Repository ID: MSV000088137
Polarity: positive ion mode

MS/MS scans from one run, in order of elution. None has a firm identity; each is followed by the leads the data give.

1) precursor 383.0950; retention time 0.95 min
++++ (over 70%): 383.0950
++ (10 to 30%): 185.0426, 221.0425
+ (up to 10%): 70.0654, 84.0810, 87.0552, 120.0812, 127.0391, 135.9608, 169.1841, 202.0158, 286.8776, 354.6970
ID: Mass differences fit C6H10O5 to 221.0425. By mass alone: 127.0391 C6H7O3+, 120.0812 C8H10N+, 87.0552 C3H7N2O+, 84.0810 C5H10N+, 70.0654 C4H8N+. Formula: undetermined. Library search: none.

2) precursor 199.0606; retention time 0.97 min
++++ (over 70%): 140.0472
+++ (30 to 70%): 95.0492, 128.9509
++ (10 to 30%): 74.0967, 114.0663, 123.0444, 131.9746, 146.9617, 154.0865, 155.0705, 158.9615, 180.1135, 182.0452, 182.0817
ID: Mass differences fit CO2 to 155.0705. By mass alone: 155.0705 C8H11O3+, 123.0444 C7H7O2+, 95.0492 C6H7O+. Formula: undetermined. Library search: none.

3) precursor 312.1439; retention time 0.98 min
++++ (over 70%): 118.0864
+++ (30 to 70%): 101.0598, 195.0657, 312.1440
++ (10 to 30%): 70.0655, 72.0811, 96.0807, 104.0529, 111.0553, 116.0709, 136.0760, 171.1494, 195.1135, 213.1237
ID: Likely formula C15H21NO6 ([M+H]+, ion C15H22NO6+). A better scan would help confirm this. (p = 0.78).
Peak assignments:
  312.1440 C15H22NO6+ precursor
  195.0657 C10H11O4+ (C5H11NO2 lost)
  136.0760 C8H10NO+ (C7H12O5 lost)
  118.0864 C5H12NO2+ (C10H10O4 lost)
  116.0709 C5H10NO2+ (C10H12O4 lost)
  101.0598 C5H9O2+
  96.0807 C6H10N+
  72.0811 C4H10N+
  70.0655 C4H8N+

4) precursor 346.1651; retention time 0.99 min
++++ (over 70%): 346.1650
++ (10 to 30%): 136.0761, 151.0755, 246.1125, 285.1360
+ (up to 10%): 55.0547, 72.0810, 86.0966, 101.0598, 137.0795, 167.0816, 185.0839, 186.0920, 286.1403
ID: Best ion formula, uncertain: C19H24NO5+. (p = 0.61).
Peak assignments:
  346.1650 C19H24NO5+ precursor
  285.1360 C17H19NO3+•
  246.1125 C14H16NO3+ (C5H8O2 lost)
  186.0920 C12H12NO+ (C7H12O4 lost)
  185.0839 C12H11NO+•
  151.0755 C9H11O2+ (C10H13NO3 lost)
  136.0761 C8H10NO+
  101.0598 C5H9O2+
  86.0966 C5H12N+
  72.0810 C4H10N+
  55.0547 C4H7+

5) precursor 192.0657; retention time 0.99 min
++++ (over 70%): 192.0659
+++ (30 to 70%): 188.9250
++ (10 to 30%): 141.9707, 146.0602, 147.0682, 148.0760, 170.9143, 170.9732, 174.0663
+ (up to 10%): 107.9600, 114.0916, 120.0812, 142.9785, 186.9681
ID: Ion formula C10H10NO3+; adduct and structure open. A better scan would help confirm this.

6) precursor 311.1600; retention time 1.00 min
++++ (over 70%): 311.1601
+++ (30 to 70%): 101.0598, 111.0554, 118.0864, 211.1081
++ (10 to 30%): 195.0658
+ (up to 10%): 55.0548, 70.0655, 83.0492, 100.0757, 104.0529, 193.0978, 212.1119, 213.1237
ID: Best ion formula, uncertain: C15H23N2O5+. A better scan would help confirm this. (p = 0.71).
Peak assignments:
  311.1601 C15H23N2O5+ precursor
  213.1237 C10H17N2O3+ (C5H6O2 lost)
  211.1081 C10H15N2O3+ (C5H8O2 lost)
  195.0658 C10H11O4+ (C5H12N2O lost)
  193.0978 C10H13N2O2+ (C5H10O3 lost)
  118.0864 C5H12NO2+ (C10H11NO3 lost)
  111.0554 C5H7N2O+
  101.0598 C5H9O2+
  100.0757 C5H10NO+
  83.0492 C5H7O+
  70.0655 C4H8N+
  55.0548 C4H7+

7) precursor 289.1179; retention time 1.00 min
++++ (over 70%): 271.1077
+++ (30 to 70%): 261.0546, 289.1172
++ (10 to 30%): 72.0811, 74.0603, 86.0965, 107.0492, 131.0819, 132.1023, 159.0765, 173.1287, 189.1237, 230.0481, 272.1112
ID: Likely formula C15H16N2O4 ([M+H]+, ion C15H17N2O4+). A better scan would help confirm this. (p = 0.84).
Peak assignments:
  289.1172 C15H17N2O4+ precursor
  271.1077 C15H15N2O3+ (H2O lost)
  159.0765 C6H11N2O3+ (C9H6O lost)
  131.0819 C5H11N2O2+ (C10H6O2 lost)
  107.0492 C7H7O+ (C8H10N2O3 lost)
  86.0965 C5H12N+
  74.0603 C3H8NO+
  72.0811 C4H10N+

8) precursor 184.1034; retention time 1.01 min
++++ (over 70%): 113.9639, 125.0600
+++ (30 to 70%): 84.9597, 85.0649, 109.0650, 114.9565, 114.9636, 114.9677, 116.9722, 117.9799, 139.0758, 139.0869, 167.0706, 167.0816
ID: Formula: undetermined. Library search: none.

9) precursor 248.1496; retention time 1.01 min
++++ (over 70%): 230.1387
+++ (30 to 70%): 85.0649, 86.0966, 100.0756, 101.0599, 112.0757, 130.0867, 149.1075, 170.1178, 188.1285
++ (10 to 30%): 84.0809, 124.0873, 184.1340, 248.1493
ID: Likely formula C11H21NO5 ([M+H]+, ion C11H22NO5+). (p = 0.88).
Peak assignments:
  248.1493 C11H22NO5+ precursor
  230.1387 C11H20NO4+ (H2O lost)
  188.1285 C9H18NO3+ (C2H4O2 lost)
  184.1340 C10H18NO2+ (CH2O2 + H2O lost)
  170.1178 C9H16NO2+ (C2H6O3 lost)
  130.0867 C6H12NO2+ (C5H10O3 lost)
  112.0757 C6H10NO+ (C5H12O4 lost)
  101.0599 C5H9O2+ (C6H13NO3 lost)
  100.0756 C5H10NO+ (C6H12O4 lost)
  86.0966 C5H12N+ (C6H10O5 lost)
  85.0649 C5H9O+ (C6H13NO4 lost)
  84.0809 C5H10N+ (C6H12O5 lost)

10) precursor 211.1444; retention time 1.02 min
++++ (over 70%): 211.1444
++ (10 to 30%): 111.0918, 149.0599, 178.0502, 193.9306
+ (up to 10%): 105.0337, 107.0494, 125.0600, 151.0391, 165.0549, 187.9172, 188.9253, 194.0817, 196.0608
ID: Likely formula C11H18N2O2 ([M+H]+, ion C11H19N2O2+).

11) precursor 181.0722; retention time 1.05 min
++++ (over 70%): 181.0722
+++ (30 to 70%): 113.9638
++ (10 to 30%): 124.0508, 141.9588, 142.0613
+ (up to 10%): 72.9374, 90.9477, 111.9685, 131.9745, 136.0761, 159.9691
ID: Ion formula C7H9N4O2+; adduct and structure open.

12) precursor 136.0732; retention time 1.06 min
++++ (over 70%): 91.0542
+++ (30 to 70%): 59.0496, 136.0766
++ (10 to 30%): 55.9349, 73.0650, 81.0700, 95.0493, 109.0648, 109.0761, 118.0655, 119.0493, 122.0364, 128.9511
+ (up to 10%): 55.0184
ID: Best ion formula, uncertain: C8H10NO+. (p = 0.85).
Peak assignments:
  136.0766 C8H10NO+ precursor
  119.0493 C8H7O+ (NH3 lost)
  118.0655 C8H8N+ (H2O lost)
  109.0648 C7H9O+ (HCN lost)
  95.0493 C6H7O+ (C2H3N lost)
  91.0542 C7H7+ (CH3NO lost)
  81.0700 C6H9+ (C2HNO lost)
  59.0496 C3H7O+ (C5H3N lost)
  55.0184 C3H3O+ (C5H7N lost)

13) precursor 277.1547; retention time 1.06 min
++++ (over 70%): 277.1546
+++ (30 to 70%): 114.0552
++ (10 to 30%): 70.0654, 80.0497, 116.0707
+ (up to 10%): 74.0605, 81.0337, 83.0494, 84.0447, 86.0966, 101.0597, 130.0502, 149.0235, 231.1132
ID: Tentatively O=C(O)C1CCCN1C(=O)CCCC[n+]1ccccc1 (C15H21N2O3, [M]+). Class: Carboxylic acids and derivatives. A better scan would help confirm this. (p = 0.64).
Chance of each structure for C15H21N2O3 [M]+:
  0.64 O=C(O)C1CCCN1C(=O)CCCC[n+]1ccccc1
  0.36 other
Peak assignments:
  277.1546 C15H21N2O3+ precursor
  231.1132 C13H15N2O2+ (C2H6O lost)
  149.0235 C8H5O3+ (C7H16N2 lost)
  130.0502 C5H8NO3+ (C10H13N lost)
  116.0707 C5H10NO2+ (C10H11NO lost)
  114.0552 C5H8NO2+ (C10H13NO lost)
  101.0597 C5H9O2+ (C10H12N2O lost)
  86.0966 C5H12N+ (C10H9NO3 lost)
  84.0447 C4H6NO+ (C11H15NO2 lost)
  83.0494 C5H7O+ (C10H14N2O2 lost)
  81.0337 C5H5O+ (C10H16N2O2 lost)
  80.0497 C5H6N+ (C10H15NO3 lost)
  74.0605 C3H8NO+
  70.0654 C4H8N+

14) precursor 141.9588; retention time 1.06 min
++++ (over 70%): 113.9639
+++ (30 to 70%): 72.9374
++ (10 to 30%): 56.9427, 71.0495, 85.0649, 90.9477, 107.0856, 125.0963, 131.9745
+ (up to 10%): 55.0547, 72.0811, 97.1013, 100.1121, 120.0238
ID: Reads as iron adduct ion (FeC3H4NO2+). (p = 0.97)

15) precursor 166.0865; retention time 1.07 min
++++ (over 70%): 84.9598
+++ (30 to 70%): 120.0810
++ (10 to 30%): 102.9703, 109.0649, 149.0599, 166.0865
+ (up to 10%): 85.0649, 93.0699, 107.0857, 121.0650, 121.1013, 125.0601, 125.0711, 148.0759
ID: [M+H]+ of C9H11NO2, probably Phenylalanine, NC(Cc1ccccc1)C(=O)O. Much of the strong signal is not assigned to this ion.

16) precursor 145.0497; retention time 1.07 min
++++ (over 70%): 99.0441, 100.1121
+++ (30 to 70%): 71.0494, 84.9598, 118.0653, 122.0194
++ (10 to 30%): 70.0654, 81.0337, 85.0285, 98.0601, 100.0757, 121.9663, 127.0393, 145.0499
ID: Mass differences fit H2O to 127.0393, CH2O2 to 99.0441, C2H4O2 to 85.0285, C2H2O3 to 71.0494. By mass alone: 127.0393 C6H7O3+, 99.0441 C5H7O2+, 85.0285 C4H5O2+, 81.0337 C5H5O+, 71.0494 C4H7O+. Formula: undetermined. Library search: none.

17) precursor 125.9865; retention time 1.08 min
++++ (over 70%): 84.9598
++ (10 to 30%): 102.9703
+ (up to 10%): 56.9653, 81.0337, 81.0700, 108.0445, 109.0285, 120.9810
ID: Reads as calcium adduct ion (CaC3H4NO2+). (p = 0.65)

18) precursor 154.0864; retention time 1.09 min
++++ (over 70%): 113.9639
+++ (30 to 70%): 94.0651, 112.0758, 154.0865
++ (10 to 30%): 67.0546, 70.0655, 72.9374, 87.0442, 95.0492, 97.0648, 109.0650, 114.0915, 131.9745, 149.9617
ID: Best ion formula, uncertain: C8H12NO2+. (p = 0.85).
Peak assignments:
  154.0865 C8H12NO2+ precursor
  112.0758 C6H10NO+ (C2H2O lost)
  109.0650 C7H9O+ (CH3NO lost)
  97.0648 C6H9O+ (C2H3NO lost)
  95.0492 C6H7O+ (C2H5NO lost)
  94.0651 C6H8N+ (C2H4O2 lost)
  87.0442 C4H7O2+ (C4H5N lost)
  70.0655 C4H8N+ (C4H4O2 lost)
  67.0546 C5H7+ (C3H5NO2 lost)

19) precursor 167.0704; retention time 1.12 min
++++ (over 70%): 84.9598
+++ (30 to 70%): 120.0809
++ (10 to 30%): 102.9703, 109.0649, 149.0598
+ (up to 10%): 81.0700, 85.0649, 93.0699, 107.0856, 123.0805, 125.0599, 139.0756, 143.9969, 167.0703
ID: Mass differences fit H2O to 149.0598. By mass alone: 125.0599 C7H9O2+, 123.0805 C8H11O+, 109.0649 C7H9O+, 107.0856 C8H11+, 93.0699 C7H9+, 85.0649 C5H9O+, 81.0700 C6H9+. Formula: undetermined. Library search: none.

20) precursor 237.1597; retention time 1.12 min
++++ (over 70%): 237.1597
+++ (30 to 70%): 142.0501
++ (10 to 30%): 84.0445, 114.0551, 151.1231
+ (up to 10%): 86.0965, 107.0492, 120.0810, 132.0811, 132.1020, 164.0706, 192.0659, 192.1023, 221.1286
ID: Best ion formula, uncertain: C13H21N2O2+. A better scan would help confirm this. (p = 0.81).
Peak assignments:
  237.1597 C13H21N2O2+ precursor
  221.1286 C12H17N2O2+ (CH4 lost)
  192.1023 C11H14NO2+ (C2H7N lost)
  164.0706 C9H10NO2+ (C4H11N lost)
  151.1231 C9H15N2+ (C4H6O2 lost)
  132.1020 C6H14NO2+ (C7H7N lost)
  132.0811 C9H10N+ (C4H11NO2 lost)
  120.0810 C8H10N+ (C5H11NO2 lost)
  114.0551 C5H8NO2+ (C8H13N lost)
  107.0492 C7H7O+ (C6H14N2O lost)
  86.0965 C5H12N+ (C8H9NO2 lost)
  84.0445 C4H6NO+ (C9H15NO lost)

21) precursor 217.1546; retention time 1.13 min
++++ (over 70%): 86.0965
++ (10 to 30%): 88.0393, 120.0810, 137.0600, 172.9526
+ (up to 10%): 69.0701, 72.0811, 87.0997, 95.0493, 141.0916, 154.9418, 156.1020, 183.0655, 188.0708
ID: Best ion formula, uncertain: C10H21N2O3+. Class: Carboxylic acids and derivatives. (p = 0.59).
Peak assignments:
  156.1020 C8H14NO2+ (C2H7NO lost)
  141.0916 C8H13O2+ (C2H8N2O lost)
  120.0810 C8H10N+ (C2H11NO3 lost)
  95.0493 C6H7O+ (C4H14N2O2 lost)
  88.0393 C3H6NO2+ (C7H15NO lost)
  86.0965 C5H12N+ (C5H9NO3 lost)
  72.0811 C4H10N+ (C6H11NO3 lost)
  69.0701 C5H9+ (C5H12N2O3 lost)

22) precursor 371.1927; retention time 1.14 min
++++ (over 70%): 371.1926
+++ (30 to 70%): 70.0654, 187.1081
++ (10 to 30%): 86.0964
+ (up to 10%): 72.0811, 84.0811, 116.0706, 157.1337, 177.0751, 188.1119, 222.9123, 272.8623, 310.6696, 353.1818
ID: Best ion formula, uncertain: C16H27N4O6+. This ion alone may not settle the call. (p = 0.69).
Peak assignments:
  371.1926 C16H27N4O6+ precursor
  353.1818 C16H25N4O5+ (H2O lost)
  187.1081 C8H15N2O3+ (C8H12N2O3 lost)
  157.1337 C8H17N2O+
  86.0964 C5H12N+
  72.0811 C4H10N+
  70.0654 C4H8N+

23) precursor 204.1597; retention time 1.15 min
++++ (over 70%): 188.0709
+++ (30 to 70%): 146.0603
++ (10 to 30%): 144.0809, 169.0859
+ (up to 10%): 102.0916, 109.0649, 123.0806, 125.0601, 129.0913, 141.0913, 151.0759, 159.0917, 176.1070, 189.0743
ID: Ion formula C10H22NO3+; adduct and structure open. A better scan would help confirm this. Much of the strong signal is not assigned to this ion.

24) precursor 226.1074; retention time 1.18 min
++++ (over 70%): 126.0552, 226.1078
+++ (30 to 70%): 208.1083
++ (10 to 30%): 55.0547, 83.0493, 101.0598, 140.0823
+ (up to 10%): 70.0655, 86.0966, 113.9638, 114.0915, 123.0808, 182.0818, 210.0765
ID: Likely formula C11H15NO4 ([M+H]+, ion C11H16NO4+). (p = 0.85).
Peak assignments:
  226.1078 C11H16NO4+ precursor
  210.0765 C10H12NO4+ (CH4 lost)
  182.0818 C9H12NO3+ (C2H4O lost)
  126.0552 C6H8NO2+ (C5H8O2 lost)
  123.0808 C8H11O+ (C3H5NO3 lost)
  114.0915 C6H12NO+ (C5H4O3 lost)
  101.0598 C5H9O2+ (C6H7NO2 lost)
  86.0966 C5H12N+ (C6H4O4 lost)
  83.0493 C5H7O+ (C6H9NO3 lost)
  70.0655 C4H8N+ (C7H8O4 lost)
  55.0547 C4H7+ (C7H9NO4 lost)

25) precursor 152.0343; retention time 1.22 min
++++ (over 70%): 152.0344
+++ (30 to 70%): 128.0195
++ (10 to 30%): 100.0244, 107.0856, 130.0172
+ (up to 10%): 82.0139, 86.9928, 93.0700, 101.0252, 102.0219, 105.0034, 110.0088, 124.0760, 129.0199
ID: Formula: undetermined. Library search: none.

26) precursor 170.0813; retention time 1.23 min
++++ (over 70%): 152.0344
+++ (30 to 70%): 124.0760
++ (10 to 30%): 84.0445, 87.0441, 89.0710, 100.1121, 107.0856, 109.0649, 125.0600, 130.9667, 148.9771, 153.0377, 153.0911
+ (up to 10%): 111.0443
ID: Best ion formula, uncertain: C8H12NO3+. Much of the strong signal is not assigned to this ion.

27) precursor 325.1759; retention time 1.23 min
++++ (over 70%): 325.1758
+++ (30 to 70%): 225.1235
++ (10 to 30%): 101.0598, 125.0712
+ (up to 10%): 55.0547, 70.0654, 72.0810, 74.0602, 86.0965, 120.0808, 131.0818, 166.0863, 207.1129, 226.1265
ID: Best ion formula, uncertain: C16H25N2O5+. A better scan would help confirm this. (p = 0.72).
Peak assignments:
  325.1758 C16H25N2O5+ precursor
  225.1235 C11H17N2O3+ (C5H8O2 lost)
  207.1129 C11H15N2O2+ (C5H10O3 lost)
  166.0863 C9H12NO2+ (C7H13NO3 lost)
  131.0818 C5H11N2O2+ (C11H14O3 lost)
  125.0712 C6H9N2O+
  120.0808 C8H10N+
  101.0598 C5H9O2+
  86.0965 C5H12N+
  74.0602 C3H8NO+
  72.0810 C4H10N+
  70.0654 C4H8N+
  55.0547 C4H7+

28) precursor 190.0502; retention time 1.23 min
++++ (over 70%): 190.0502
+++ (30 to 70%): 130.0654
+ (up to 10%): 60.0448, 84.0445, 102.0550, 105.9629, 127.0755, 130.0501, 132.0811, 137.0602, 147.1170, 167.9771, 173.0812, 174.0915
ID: [M+H]+ of C10H7NO3, probably Kynurenic acid, O=C(O)c1cc(=O)c2ccccc2[nH]1. Class: Quinolines and derivatives. A better scan would help confirm this. (p = 0.78).
Chance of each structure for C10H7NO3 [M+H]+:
  0.78 Kynurenic acid, O=C(O)c1cc(=O)c2ccccc2[nH]1
  0.22 other

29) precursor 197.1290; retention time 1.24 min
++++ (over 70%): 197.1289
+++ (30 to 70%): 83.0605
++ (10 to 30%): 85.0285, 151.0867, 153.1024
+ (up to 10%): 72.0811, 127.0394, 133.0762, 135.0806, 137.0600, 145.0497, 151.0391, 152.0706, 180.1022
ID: Mass differences fit NH3 to 180.1022, C2H7N to 152.0706, C2H6O to 151.0867. Ranked ion formulas (unconfirmed): C10H17N2O2+, score 0.82. Assuming C10H17N2O2+: fragment formulas: 180.1022 C10H14NO2+, 153.1024 C8H13N2O+, 152.0706 C8H10NO2+, 151.0867 C8H11N2O+, 137.0600 C8H9O2+, 135.0806 C9H11O+, 133.0762 C8H9N2+, 85.0285 C4H5O2+, 83.0605 C4H7N2+, 72.0811 C4H10N+. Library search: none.
